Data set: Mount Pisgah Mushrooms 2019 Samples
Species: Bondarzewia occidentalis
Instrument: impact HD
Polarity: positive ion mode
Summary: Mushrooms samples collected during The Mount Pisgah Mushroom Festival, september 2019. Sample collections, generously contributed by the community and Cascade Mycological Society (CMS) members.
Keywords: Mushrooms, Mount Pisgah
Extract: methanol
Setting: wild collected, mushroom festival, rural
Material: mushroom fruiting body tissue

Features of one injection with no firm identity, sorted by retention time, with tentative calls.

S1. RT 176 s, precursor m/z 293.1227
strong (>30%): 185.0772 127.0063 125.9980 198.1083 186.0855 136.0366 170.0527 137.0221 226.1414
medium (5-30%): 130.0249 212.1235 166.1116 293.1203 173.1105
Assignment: No confident match or formula.

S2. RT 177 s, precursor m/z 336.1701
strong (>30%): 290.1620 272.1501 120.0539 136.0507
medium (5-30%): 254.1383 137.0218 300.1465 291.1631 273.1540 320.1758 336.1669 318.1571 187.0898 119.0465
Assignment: Unassigned.

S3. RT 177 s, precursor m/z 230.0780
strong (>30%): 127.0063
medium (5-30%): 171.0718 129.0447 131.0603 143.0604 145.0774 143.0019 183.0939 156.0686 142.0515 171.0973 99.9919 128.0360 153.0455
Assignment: Not annotated.
